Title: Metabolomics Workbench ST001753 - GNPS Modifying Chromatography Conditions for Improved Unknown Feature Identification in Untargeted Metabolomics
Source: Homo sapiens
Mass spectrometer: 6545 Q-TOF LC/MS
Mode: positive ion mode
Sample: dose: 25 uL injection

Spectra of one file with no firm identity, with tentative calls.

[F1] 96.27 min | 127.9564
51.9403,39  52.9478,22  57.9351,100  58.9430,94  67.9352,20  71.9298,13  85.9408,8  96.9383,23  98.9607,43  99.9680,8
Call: Reads as inorganic or metal-containing ion. Estimated probability 0.80.

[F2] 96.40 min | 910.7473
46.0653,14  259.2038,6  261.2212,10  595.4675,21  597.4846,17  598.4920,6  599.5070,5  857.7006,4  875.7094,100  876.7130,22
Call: Best ion formula, uncertain: C57H100NO7+.
Peak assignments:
- m/z 261.2212 C18H29O+
- m/z 875.7094 C57H95O6+ loss of H2O + NH3

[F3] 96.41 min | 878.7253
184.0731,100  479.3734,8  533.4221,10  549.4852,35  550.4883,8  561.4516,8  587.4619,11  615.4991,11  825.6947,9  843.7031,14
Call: Unknown.

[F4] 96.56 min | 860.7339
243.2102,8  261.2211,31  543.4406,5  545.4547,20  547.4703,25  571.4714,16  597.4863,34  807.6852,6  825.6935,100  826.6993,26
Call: Best ion formula, uncertain: C53H98NO7+.
Peak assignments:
- m/z 243.2102 C18H27+
- m/z 261.2211 C18H29O+
- m/z 543.4406 C35H59O4+
- m/z 545.4547 C35H61O4+
- m/z 547.4703 C35H63O4+
- m/z 571.4714 C37H63O4+
- m/z 807.6852 C53H91O5+ loss of 2 H2O + NH3
- m/z 825.6935 C53H93O6+ loss of H2O + NH3

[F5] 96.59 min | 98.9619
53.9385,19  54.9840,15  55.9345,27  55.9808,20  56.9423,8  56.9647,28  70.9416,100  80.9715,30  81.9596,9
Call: Reads as inorganic or metal-containing ion. Estimated probability 0.80.

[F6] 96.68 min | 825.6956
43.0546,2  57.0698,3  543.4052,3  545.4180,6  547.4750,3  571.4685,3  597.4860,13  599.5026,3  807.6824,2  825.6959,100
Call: Best ion formula, uncertain: C51H94NaO6+.
Peak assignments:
- m/z 43.0546 C3H7+
- m/z 57.0698 C4H9+
- m/z 571.4685 C35H64NaO4+
- m/z 597.4860 C37H66NaO4+
- m/z 599.5026 C39H67O4+
- m/z 807.6824 C51H92NaO5+ loss of H2O
- m/z 825.6959 C51H94NaO6+ (precursor)

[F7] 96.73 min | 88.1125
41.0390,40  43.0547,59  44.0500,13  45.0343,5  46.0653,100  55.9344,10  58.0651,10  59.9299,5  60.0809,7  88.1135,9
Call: C5H14N+; most likely C5H13N as [M+H]+. No structure assigned. Estimated probability 0.89.
Structure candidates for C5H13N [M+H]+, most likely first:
- N-ethylpropan-1-amine, CCCNCC, p=0.16
- N,N-dimethylpropan-1-amine, CCCN(C)C, p=0.08
- N-ethylpropan-2-amine, CCNC(C)C, p=0.04
- methanidyl-methyl-propan-2-ylazanium, [CH2-][NH+](C)C(C)C, p=0.03
- not listed, p=0.69
Peak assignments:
- m/z 41.0390 C3H5+ loss of C2H9N
- m/z 43.0547 C3H7+ loss of C2H7N
- m/z 44.0500 C2H6N+ loss of C3H8
- m/z 46.0653 C2H8N+ loss of C3H6
- m/z 58.0651 C3H8N+ loss of C2H6
- m/z 60.0809 C3H10N+ loss of C2H4

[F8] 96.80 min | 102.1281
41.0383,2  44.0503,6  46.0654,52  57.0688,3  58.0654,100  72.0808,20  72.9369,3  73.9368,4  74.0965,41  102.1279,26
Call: [M+H]+ of C6H15N, probably Triethylamine, CCN(CC)CC. Likely class: Organonitrogen compounds. Estimated probability 0.80.
Structure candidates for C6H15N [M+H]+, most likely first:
- Triethylamine, CCN(CC)CC, p=0.80
- not listed, p=0.20
Peak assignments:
- m/z 44.0503 C2H6N+ loss of C4H10
- m/z 46.0654 C2H8N+ loss of C4H8
- m/z 58.0654 C3H8N+ loss of C3H8
- m/z 72.0808 C4H10N+ loss of C2H6
- m/z 74.0965 C4H12N+ loss of C2H4
- m/z 102.1279 C6H16N+ (precursor)

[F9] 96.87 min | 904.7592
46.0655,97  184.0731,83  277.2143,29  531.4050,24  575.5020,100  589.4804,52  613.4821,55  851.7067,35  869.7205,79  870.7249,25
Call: Losses from the precursor: H2O + NH3 to 869.7205. By mass alone: 46.0655 C2H8N+.

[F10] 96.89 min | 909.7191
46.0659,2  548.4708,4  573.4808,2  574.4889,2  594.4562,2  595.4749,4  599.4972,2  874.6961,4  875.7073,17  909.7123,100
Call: Best ion formula, uncertain: C55H98NaO8+. This ion alone may not settle the call.

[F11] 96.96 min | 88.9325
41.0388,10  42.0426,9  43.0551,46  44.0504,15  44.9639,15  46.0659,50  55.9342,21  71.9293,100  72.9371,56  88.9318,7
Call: Probably not a sample metabolite as such: iron adduct ion, FeHO2+. Estimated probability 0.97.

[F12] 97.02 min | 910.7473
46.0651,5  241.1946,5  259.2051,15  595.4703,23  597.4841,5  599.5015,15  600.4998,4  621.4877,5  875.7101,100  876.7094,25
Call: Best ion formula, uncertain: C57H100NO7+. Likely class: Glycerolipids. Estimated probability 0.78.
Peak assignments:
- m/z 241.1946 C18H25+
- m/z 259.2051 C18H27O+
- m/z 595.4703 C39H63O4+
- m/z 599.5015 C39H67O4+
- m/z 600.4998 C38H66NO4+
- m/z 621.4877 C41H65O4+
- m/z 875.7101 C57H95O6+ loss of H2O + NH3
- m/z 876.7094 C56H94NO6+ loss of CH6O

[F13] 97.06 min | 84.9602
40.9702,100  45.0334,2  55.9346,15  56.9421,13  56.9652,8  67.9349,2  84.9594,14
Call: Reads as inorganic or metal-containing ion. Estimated probability 0.80.

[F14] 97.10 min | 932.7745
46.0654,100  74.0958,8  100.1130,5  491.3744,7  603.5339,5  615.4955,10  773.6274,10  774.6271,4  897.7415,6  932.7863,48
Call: By mass alone: 74.0958 C4H12N+, 46.0654 C2H8N+.

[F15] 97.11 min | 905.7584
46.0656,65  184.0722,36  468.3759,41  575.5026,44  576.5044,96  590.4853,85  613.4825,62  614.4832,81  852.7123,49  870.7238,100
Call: No annotation.

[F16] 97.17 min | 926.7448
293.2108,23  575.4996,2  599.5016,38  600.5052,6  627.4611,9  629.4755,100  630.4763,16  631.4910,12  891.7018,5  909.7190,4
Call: Best ion formula, uncertain: C57H100NO8+.
Peak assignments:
- m/z 293.2108 C18H29O3+
- m/z 599.5016 C39H67O4+
- m/z 627.4611 C39H63O6+
- m/z 629.4755 C39H65O6+
- m/z 631.4910 C39H67O6+
- m/z 909.7190 C57H97O8+ loss of NH3

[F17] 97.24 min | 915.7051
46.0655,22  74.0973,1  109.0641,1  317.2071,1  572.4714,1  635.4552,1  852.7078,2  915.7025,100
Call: Best ion formula, uncertain: C57H96NaO7+.

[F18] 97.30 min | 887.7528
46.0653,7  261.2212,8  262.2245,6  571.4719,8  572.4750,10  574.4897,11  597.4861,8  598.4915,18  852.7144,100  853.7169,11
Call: Losses from the precursor: H2O + NH3 to 852.7144. By mass alone: 46.0653 C2H8N+.

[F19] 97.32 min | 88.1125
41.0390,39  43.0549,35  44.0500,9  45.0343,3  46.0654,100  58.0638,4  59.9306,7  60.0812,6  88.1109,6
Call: C5H14N+; most likely C5H13N as [M+H]+. No structure assigned. Likely class: Organonitrogen compounds. Estimated probability 0.89.
Structure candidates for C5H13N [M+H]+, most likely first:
- N-ethylpropan-1-amine, CCCNCC, p=0.16
- N,N-dimethylpropan-1-amine, CCCN(C)C, p=0.08
- N-ethylpropan-2-amine, CCNC(C)C, p=0.04
- methanidyl-methyl-propan-2-ylazanium, [CH2-][NH+](C)C(C)C, p=0.03
- not listed, p=0.69
Peak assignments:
- m/z 41.0390 C3H5+ loss of C2H9N
- m/z 43.0549 C3H7+ loss of C2H7N
- m/z 44.0500 C2H6N+ loss of C3H8
- m/z 46.0654 C2H8N+ loss of C3H6
- m/z 60.0812 C3H10N+ loss of C2H4

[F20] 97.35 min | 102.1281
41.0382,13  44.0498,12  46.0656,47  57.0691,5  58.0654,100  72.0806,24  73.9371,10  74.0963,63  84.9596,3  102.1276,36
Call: [M+H]+ of C6H15N, probably Triethylamine, CCN(CC)CC. Likely class: Organonitrogen compounds. Estimated probability 0.80.
Structure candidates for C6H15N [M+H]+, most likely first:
- Triethylamine, CCN(CC)CC, p=0.80
- not listed, p=0.20
Peak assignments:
- m/z 41.0382 C3H5+ loss of C3H11N
- m/z 44.0498 C2H6N+ loss of C4H10
- m/z 46.0656 C2H8N+ loss of C4H8
- m/z 57.0691 C4H9+ loss of C2H7N
- m/z 58.0654 C3H8N+ loss of C3H8
- m/z 72.0806 C4H10N+ loss of C2H6
- m/z 74.0963 C4H12N+ loss of C2H4
- m/z 102.1276 C6H16N+ (precursor)

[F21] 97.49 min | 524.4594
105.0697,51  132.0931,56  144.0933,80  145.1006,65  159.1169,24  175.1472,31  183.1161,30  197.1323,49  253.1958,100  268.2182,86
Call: By mass alone: 159.1169 C12H15+, 145.1006 C11H13+, 105.0697 C8H9+.

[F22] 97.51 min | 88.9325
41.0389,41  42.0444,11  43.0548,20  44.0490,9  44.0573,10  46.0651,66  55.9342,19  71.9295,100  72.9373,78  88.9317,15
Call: Probably not a sample metabolite as such: iron adduct ion, FeHO2+. Estimated probability 0.97.

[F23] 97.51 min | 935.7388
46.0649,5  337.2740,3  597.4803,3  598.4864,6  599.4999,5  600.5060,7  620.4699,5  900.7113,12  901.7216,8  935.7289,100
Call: By mass alone: 46.0649 C2H8N+.

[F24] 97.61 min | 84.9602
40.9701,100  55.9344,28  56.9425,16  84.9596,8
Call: Reads as inorganic or metal-containing ion. Estimated probability 0.80.

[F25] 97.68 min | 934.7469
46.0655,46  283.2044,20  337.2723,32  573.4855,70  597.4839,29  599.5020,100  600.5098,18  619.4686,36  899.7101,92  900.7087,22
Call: By mass alone: 46.0655 C2H8N+.

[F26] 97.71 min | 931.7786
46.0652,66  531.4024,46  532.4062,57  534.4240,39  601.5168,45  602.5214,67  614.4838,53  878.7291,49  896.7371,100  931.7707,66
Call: Composition C57H104NO8+; not identified further. What was isolated is the M+1 isotope of that ion.

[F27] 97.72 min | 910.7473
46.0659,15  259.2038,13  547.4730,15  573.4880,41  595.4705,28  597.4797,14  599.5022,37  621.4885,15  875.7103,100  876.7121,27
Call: C57H100NO7+; most likely C57H96O7 as [M+NH4]+. No structure assigned. Estimated probability 0.89.
Peak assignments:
- m/z 547.4730 C35H63O4+
- m/z 573.4880 C37H65O4+
- m/z 595.4705 C39H63O4+
- m/z 599.5022 C39H67O4+
- m/z 621.4885 C41H65O4+
- m/z 875.7103 C57H95O6+ loss of H2O + NH3

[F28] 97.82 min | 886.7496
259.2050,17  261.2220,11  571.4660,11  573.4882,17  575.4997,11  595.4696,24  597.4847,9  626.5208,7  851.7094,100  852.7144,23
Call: Best ion formula, uncertain: C55H100NO7+.
Peak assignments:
- m/z 259.2050 C18H27O+
- m/z 261.2220 C18H29O+
- m/z 573.4882 C37H65O4+
- m/z 851.7094 C55H95O6+ loss of H2O + NH3

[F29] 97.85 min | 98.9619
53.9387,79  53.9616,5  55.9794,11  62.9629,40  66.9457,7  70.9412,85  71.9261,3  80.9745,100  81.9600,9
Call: Reads as inorganic or metal-containing ion. Estimated probability 0.80.

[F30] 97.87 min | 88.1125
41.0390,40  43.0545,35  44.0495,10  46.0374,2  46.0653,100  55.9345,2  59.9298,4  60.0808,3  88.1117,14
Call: C5H14N+; most likely C5H13N as [M+H]+. No structure assigned. Estimated probability 0.89.
Structure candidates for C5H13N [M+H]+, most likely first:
- N-ethylpropan-1-amine, CCCNCC, p=0.16
- N,N-dimethylpropan-1-amine, CCCN(C)C, p=0.08
- N-ethylpropan-2-amine, CCNC(C)C, p=0.04
- methanidyl-methyl-propan-2-ylazanium, [CH2-][NH+](C)C(C)C, p=0.03
- not listed, p=0.69
Peak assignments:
- m/z 41.0390 C3H5+ loss of C2H9N
- m/z 43.0545 C3H7+ loss of C2H7N
- m/z 44.0495 C2H6N+ loss of C3H8
- m/z 46.0653 C2H8N+ loss of C3H6
- m/z 88.1117 C5H14N+ (precursor)

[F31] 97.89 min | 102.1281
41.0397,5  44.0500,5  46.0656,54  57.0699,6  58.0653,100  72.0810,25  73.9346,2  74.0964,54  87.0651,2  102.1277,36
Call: [M+H]+ of C6H15N, probably Triethylamine, CCN(CC)CC. Estimated probability 0.80.
Structure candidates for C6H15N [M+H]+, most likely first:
- Triethylamine, CCN(CC)CC, p=0.80
- not listed, p=0.20
Peak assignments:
- m/z 44.0500 C2H6N+ loss of C4H10
- m/z 46.0656 C2H8N+ loss of C4H8
- m/z 57.0699 C4H9+ loss of C2H7N
- m/z 58.0653 C3H8N+ loss of C3H8
- m/z 72.0810 C4H10N+ loss of C2H6
- m/z 74.0964 C4H12N+ loss of C2H4
- m/z 102.1277 C6H16N+ (precursor)

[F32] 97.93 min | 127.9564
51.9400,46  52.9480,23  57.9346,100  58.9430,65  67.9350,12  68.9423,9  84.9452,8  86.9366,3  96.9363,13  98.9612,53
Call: Reads as inorganic or metal-containing ion. Estimated probability 0.80.

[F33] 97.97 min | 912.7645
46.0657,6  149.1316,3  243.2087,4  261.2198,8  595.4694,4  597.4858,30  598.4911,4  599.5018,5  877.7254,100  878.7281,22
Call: Best ion formula, uncertain: C57H102NO7+. Estimated probability 0.78.
Peak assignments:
- m/z 597.4858 C39H65O4+
- m/z 599.5018 C39H67O4+
- m/z 877.7254 C57H97O6+ loss of H2O + NH3

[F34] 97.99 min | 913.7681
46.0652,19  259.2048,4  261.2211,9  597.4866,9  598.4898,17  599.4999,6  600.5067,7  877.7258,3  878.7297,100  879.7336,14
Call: Best ion formula, uncertain: C57H102NO7+. What was isolated is the M+1 isotope of that ion.
